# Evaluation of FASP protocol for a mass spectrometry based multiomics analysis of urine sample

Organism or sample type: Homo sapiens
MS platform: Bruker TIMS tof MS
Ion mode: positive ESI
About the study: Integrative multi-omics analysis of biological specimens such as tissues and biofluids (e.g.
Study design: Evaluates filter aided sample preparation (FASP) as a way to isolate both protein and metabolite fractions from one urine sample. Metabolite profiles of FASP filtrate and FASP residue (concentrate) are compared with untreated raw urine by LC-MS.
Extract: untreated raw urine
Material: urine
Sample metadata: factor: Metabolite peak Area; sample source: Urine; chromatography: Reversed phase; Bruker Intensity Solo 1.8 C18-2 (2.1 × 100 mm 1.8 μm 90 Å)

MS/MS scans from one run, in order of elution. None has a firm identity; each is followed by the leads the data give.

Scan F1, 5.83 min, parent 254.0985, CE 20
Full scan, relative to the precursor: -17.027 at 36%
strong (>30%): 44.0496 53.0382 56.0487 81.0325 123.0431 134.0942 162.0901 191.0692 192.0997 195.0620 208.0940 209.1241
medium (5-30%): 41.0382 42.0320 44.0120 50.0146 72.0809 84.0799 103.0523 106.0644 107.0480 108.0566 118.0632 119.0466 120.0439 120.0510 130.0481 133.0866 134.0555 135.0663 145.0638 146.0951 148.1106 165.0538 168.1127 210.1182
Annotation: Best ion formula, uncertain: C12H16NO5+. A better scan would help confirm this.
Peaks:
  41.0382: C3H5+
  42.0320: C2H4N+
  44.0120: CH2NO+
  44.0496: C2H6N+
  53.0382: C4H5+
  56.0487: C3H6N+
  72.0809: C4H10N+
  81.0325: C5H5O+
  84.0799: C5H10N+
  103.0523: C8H7+
  106.0644: C7H8N+
  107.0480: C7H7O+
  118.0632: C8H8N+
  120.0439: C7H6NO+
  123.0431: C7H7O2+
  130.0481: C5H8NO3+
  133.0866: C6H13O3+
  134.0942: C9H12N+
  145.0638: C10H9O+
  146.0951: C10H12N+
  148.1106: C10H14N+
  162.0901: C10H12NO+ (loss of C2H4O4)
  165.0538: C9H9O3+ (loss of C3H7NO2)
  191.0692: C11H11O3+ (loss of CH5NO2)
  192.0997: C11H14NO2+ (loss of CH2O3)
  195.0620: C10H11O4+ (loss of C2H5NO)
  208.0940: C11H14NO3+ (loss of CH2O2)

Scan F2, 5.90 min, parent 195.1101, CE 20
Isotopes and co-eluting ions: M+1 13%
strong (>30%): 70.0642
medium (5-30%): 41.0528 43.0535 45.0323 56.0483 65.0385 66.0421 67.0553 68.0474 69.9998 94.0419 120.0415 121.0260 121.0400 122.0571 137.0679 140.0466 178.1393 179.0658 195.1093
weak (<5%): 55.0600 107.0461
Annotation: Ranked ion formulas (unconfirmed): C10H15N2O2+ (60% of fragment height). Small ions: 70.0642 C4H8N+, 67.0553 C5H7+, 56.0483 C3H6N+, 45.0323 C2H5O+, 43.0535 C3H7+. Often a marker: 70.0642 (proline immonium); isomers are possible.

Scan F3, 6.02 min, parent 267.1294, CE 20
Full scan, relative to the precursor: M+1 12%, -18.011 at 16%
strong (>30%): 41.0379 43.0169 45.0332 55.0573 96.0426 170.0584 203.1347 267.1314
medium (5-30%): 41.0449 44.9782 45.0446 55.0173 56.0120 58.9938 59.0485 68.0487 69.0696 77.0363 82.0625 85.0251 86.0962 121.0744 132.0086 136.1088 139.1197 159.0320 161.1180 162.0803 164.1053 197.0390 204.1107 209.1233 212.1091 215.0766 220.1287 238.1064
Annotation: Precursor loses C6H10O4 to 121.0744. Small ions: 86.0962 C5H12N+, 69.0696 C5H9+, 59.0485 C3H7O+, 56.0120 C2H2NO+, 55.0173 C3H3O+, 45.0332 C2H5O+, 43.0169 C2H3O+, 41.0379 C3H5+. Often a marker: 86.0962 (leucine or isoleucine immonium); isomers are possible.

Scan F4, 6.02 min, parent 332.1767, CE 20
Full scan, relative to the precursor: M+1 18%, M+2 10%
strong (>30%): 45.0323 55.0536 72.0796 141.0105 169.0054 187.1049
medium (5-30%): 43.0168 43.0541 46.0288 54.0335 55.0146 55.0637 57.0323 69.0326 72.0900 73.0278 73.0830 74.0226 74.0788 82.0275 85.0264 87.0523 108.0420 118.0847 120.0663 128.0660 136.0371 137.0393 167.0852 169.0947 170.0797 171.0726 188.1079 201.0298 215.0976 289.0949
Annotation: Likely formula C14H25N3O6 ([M+H]+, ion C14H26N3O6+).
Peaks:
  43.0168: C2H3O+
  43.0541: C3H7+
  45.0323: C2H5O+
  46.0288: CH4NO+
  54.0335: C3H4N+
  55.0536: C4H7+
  57.0323: C3H5O+
  69.0326: C4H5O+
  72.0796: C4H10N+
  73.0278: C3H5O2+
  74.0226: C2H4NO2+
  82.0275: C4H4NO+
  118.0847: C5H12NO2+
  120.0663: C4H10NO3+
  136.0371: C7H6NO2+
  167.0852: C13H11+
  169.0947: C8H13N2O2+
  170.0797: C8H12NO3+
  187.1049: C8H15N2O3+

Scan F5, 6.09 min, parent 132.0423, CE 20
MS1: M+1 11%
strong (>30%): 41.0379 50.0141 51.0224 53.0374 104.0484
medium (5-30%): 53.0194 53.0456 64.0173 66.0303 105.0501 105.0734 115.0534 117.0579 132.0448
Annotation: The ion is C8H6NO+. A better scan would help confirm this.
Ranked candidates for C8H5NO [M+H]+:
  0.30 Benzoyl cyanide, N#CC(=O)c1ccccc1
  0.70 none of these
Peaks:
  51.0224: C4H3+ (loss of C4H3NO)
  64.0173: C4H2N+ (loss of C4H4O)
  104.0484: C7H6N+ (loss of CO)
  132.0448: precursor

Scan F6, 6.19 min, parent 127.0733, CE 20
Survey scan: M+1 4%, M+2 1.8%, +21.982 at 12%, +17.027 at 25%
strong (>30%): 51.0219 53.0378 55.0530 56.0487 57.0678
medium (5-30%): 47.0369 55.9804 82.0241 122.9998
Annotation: Small ions: 57.0678 C4H9+, 56.0487 C3H6N+, 55.0530 C4H7+.

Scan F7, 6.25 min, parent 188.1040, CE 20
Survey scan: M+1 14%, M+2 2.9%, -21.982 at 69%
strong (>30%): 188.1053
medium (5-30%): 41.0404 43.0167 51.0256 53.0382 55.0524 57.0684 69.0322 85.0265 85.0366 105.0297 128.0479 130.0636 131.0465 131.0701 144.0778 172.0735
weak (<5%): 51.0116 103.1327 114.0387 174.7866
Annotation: Best ion formula, uncertain: C12H14NO+. May be an in-source fragment.

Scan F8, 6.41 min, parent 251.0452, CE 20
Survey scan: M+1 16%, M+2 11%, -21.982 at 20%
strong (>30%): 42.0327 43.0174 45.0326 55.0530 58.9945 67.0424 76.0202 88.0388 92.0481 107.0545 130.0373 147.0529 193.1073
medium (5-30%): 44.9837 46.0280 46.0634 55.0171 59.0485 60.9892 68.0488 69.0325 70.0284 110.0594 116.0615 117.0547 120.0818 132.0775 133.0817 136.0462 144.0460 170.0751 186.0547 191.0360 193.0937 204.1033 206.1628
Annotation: Small ions: 88.0388 C3H6NO2+, 70.0284 C3H4NO+, 59.0485 C3H7O+, 55.0530 C4H7+, 55.0171 C3H3O+, 46.0634 C2H8N+, 45.0326 C2H5O+, 43.0174 C2H3O+, 42.0327 C2H4N+.

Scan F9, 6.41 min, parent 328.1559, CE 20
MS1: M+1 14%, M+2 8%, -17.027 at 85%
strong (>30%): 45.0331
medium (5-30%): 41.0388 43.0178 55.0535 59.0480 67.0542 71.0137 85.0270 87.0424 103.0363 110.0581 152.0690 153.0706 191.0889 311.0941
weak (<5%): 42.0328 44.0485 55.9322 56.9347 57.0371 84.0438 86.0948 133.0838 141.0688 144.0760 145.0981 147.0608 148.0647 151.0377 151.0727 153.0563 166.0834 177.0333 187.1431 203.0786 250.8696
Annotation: Ranked ion formulas (unconfirmed): C16H26NO4S+ (89% of fragment height); C12H26NO9+ (89% of fragment height). Top candidate: [M+H]+ of C16H25NO4S. Assuming C16H26NO4S+: main product ions: 191.0889 C12H15S+, 153.0563 C5H13O3S+, 152.0690 C8H10NO2+, 151.0727 C9H11O2+, 110.0581 C6H8NO+, 87.0424 C4H7O2+, 86.0948 C5H12N+, 85.0270 C4H5O2+, 71.0137 C3H3O2+, 67.0542 C5H7+, 59.0480 C3H7O+, 55.0535 C4H7+, 45.0331 C2H5O+, 43.0178 C2H3O+, 42.0328 C2H4N+, 41.0388 C3H5+.

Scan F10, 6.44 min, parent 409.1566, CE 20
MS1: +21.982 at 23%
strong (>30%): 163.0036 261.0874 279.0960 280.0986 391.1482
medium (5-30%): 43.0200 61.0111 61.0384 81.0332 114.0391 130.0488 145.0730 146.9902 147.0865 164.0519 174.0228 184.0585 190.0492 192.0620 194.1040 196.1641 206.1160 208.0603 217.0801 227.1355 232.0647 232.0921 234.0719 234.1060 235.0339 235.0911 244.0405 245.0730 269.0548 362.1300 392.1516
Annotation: Ranked ion formulas (unconfirmed): C19H25N2O8+ (92% of fragment height). Precursor loses H2O to 391.1482.

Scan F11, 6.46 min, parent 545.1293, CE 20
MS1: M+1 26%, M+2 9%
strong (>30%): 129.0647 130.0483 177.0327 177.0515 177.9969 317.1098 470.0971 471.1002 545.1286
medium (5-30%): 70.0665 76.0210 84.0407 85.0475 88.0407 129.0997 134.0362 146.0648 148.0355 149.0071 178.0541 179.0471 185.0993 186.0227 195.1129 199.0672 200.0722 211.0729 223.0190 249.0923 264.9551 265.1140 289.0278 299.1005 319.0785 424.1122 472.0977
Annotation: Precursor loses C2H5NO2 to 470.0971. Small ions: 88.0407 C3H6NO2+, 70.0665 C4H8N+. Often a marker: 70.0665 (proline immonium); isomers are possible.

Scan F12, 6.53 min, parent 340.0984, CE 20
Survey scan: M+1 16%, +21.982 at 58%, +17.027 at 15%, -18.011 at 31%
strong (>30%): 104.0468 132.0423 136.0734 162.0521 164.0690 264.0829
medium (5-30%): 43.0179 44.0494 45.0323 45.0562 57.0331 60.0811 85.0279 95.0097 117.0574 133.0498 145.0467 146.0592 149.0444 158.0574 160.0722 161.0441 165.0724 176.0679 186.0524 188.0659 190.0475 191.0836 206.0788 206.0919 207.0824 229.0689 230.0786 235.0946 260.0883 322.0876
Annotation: Ranked ion formulas (unconfirmed): C15H18NO8+ (96% of fragment height). Top candidate: [M+H]+ of C15H17NO8. Assuming C15H18NO8+: assigned ions: 322.0876 C15H16NO7+, 235.0946 C13H15O4+, 230.0786 C13H12NO3+, 229.0689 C10H13O6+, 206.0788 C11H12NO3+, 190.0475 C10H8NO3+, 186.0524 C11H8NO2+, 176.0679 C10H10NO2+, 164.0690 C9H10NO2+, 161.0441 C6H9O5+, 158.0574 C10H8NO+, 149.0444 C5H9O5+, 146.0592 C9H8NO+, 136.0734 C8H10NO+, 133.0498 C5H9O4+, 132.0423 C8H6NO+, 85.0279 C4H5O2+, 60.0811 C3H10N+, 57.0331 C3H5O+, 45.0323 C2H5O+, 44.0494 C2H6N+, 43.0179 C2H3O+. Precursor loses H2O to 322.0876, C6H8O6 to 164.0690.

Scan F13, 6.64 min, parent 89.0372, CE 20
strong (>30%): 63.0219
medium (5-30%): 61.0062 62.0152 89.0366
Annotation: Best ion formula, uncertain: C7H5+.
Peaks:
  63.0219: C5H3+ (loss of C2H2)
  89.0366: precursor

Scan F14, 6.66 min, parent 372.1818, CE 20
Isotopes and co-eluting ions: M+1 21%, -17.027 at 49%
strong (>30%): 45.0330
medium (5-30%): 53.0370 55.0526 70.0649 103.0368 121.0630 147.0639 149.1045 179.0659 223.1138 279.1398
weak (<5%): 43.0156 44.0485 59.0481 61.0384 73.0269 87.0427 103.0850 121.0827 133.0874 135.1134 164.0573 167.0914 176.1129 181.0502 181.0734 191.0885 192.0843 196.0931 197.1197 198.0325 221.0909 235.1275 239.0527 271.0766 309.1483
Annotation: Small ions: 103.0368 C4H7O3+, 70.0649 C4H8N+, 55.0526 C4H7+, 45.0330 C2H5O+.

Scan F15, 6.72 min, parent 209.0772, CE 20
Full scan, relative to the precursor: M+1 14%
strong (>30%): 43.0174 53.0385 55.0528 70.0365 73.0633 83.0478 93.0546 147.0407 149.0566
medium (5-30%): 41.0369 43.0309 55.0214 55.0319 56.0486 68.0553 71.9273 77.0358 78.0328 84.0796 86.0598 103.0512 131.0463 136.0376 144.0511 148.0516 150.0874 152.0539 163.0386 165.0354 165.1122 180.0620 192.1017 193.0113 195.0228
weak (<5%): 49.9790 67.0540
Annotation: Precursor loses C2H4O2 to 149.0566, C5H8O4 to 77.0358. Small ions: 86.0598 C4H8NO+, 56.0486 C3H6N+, 55.0528 C4H7+, 43.0174 C2H3O+, 41.0369 C3H5+.
